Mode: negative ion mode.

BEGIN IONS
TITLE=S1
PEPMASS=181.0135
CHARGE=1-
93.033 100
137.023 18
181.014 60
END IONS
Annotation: C8H5O5-; most likely C8H6O5 as [M-H]-. No structure assigned. Confidence 0.86. RT 5.0 min. Collision energy 30.
Possible structures for C8H6O5 [M-H]- (probability): 2-hydroxyisophthalic acid, O=C(O)c1cccc(C(=O)O)c1O, p=0.22; 4-Hydroxyisophthalic acid, O=C(O)c1ccc(O)c(C(=O)O)c1, p=0.08; 5-Hydroxyisophthalic acid, O=C(O)c1cc(O)cc(C(=O)O)c1, p=0.07; 3-Hydroxyphthalic acid, O=C(O)c1cccc(O)c1C(=O)O, p=0.06; 2-Hydroxyterephthalic acid, O=C(O)c1ccc(C(=O)O)c(O)c1, p=0.05; none of these, p=0.52

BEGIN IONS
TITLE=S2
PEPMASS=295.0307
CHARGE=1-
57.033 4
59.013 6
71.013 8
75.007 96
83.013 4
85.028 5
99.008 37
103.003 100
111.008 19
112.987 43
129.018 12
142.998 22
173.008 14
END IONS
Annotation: C9H11O11-; most likely C9H12O11 as [M-H]-. No structure assigned. Confidence 0.82. RT 5.1 min. Collision energy 30.

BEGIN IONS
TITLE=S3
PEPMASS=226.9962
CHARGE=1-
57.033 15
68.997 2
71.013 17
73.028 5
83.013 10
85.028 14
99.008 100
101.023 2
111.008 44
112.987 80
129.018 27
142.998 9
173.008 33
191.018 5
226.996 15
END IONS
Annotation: C6H8ClO7-; most likely C6H9ClO7 as [M-H]-. No structure assigned. Confidence 0.81. RT 5.1 min. Collision energy 30.
Possible structures (probability): O=C1OC(C(O)CO)C2(O)OC12O as [M+Cl]-, p=0.08; 5-[(1S)-1,2-dihydroxyethyl]-4-hydroperoxyoxolane-2,3-dione, O=C1OC(C(O)CO)C(OO)C1=O as [M+Cl]-, p=0.07; 5-[(1S)-1,2-dihydroxyethyl]-3,3-dihydroxyoxolane-2,4-dione, O=C1OC(C(O)CO)C(=O)C1(O)O as [M+Cl]-, p=0.06; O=C(O)C(O)C(O)C(Cl)C(O)C(=O)O as [M-H]- (in silico), p=0.04; none of these, p=0.75

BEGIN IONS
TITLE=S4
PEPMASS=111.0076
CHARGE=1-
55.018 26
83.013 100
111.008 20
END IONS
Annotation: C5H3O3-; most likely C5H4O3 as [M-H]-. No structure assigned. A better scan would help confirm this. Confidence 0.71. RT 5.1 min. Collision energy 30.
Possible structures for C5H4O3 [M-H]- (probability): 3-hydroxy-2H-pyran-2-one, O=c1occcc1O, p=0.22; 3-Hydroxy-4H-pyran-4-one, O=c1ccocc1O, p=0.03; none of these, p=0.75

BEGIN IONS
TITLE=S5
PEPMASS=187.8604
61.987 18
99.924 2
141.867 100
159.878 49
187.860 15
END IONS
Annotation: Likely inorganic or metal-containing ion. Confidence 0.80. RT 5.1 min. Collision energy 30.

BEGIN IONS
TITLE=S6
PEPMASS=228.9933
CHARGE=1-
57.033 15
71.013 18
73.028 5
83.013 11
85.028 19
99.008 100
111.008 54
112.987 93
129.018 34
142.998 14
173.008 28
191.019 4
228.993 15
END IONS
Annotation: Best ion formula, uncertain: C6H8ClO7-. The selected precursor is its M+2 isotope peak. Confidence 0.74. RT 5.1 min. Collision energy 30.

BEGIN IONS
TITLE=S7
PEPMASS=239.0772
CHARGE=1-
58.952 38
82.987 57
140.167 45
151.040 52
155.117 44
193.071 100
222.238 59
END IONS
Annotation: Best ion formula, uncertain: C8H15O8-. A better scan would help confirm this. Some main peaks are unassigned, so the spectrum may be mixed. RT 5.2 min. Collision energy 30.

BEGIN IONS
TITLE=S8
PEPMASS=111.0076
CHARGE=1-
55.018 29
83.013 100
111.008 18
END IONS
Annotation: C5H3O3-; most likely C5H4O3 as [M-H]-. No structure assigned. A better scan would help confirm this. Confidence 0.71. RT 5.2 min. Collision energy 30.
Possible structures for C5H4O3 [M-H]- (probability): 3-hydroxy-2H-pyran-2-one, O=c1occcc1O, p=0.22; 3-Hydroxy-4H-pyran-4-one, O=c1ccocc1O, p=0.03; none of these, p=0.75

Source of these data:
Species: Arabidopsis thaliana
Acquired on: Thermo Q Exactive HF hybrid Orbitrap
Sample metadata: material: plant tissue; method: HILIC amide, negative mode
Project: Arabidopsis Nit1 knockout metabolomics
